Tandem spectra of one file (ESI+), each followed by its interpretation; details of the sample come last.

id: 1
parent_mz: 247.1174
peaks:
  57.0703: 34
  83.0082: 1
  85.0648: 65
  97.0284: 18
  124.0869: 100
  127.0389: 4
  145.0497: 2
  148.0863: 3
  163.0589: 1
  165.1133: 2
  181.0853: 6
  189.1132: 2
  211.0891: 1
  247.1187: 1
Losses from the precursor: C6H10O5 to 85.0648. Low-mass fragments fit 124.0869 C6H10N3+, 97.0284 C5H5O2+, 85.0648 C5H9O+, 57.0703 C4H9+. No formula scored well. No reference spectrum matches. tR 14.9 min.

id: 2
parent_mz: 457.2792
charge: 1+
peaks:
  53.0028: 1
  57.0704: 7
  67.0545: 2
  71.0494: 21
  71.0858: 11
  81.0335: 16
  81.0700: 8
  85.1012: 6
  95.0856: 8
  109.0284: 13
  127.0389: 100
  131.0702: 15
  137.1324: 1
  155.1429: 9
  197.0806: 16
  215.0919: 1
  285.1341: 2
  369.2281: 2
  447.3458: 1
[M+H-H2O]+ of C24H42O9; a weak lead is CC(C)CCCCCCC(=O)OC1C(OC(=O)C(C)C)C(O)OC(CO)C1OC(=O)C(C)C or something close to it. tR 14.9 min.
Chance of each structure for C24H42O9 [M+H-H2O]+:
CCCCCCCCCC(=O)OC1C(OC(=O)C(C)C)C(O)OC(CO)C1OC(=O)C(C)C 8%
CC(C)CCCCCCC(=O)OC1C(OC(=O)C(C)C)C(O)OC(CO)C1OC(=O)C(C)C 3%
none of these 89%
Assigned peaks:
197.0806 C10H13O4+
155.1429 C10H19O+
131.0702 C6H11O3+
127.0389 C6H7O3+
109.0284 C6H5O2+
95.0856 C7H11+
85.1012 C6H13+
81.0700 C6H9+
81.0335 C5H5O+
71.0858 C5H11+
71.0494 C4H7O+
57.0704 C4H9+

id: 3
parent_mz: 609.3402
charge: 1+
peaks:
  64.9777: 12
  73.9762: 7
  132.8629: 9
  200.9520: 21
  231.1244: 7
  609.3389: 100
Ion formula C34H50NaO8+; adduct and structure open. Another ion of the same compound would help confirm this. tR 15.2 min.

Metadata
MS platform: Q Exactive
Preparation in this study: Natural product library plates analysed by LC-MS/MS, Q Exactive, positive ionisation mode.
Study design: A library of natural product samples arranged in multi-well plates was profiled by LC-MS/MS in positive mode on a Q Exactive for GNPS spectral library building. No treatment comparison is designed.
Material: natural product library plate
Method: Q Exactive, positive mode
Data set: NIH NPAC ACONN Natural Products - Q-Exactive - Positive
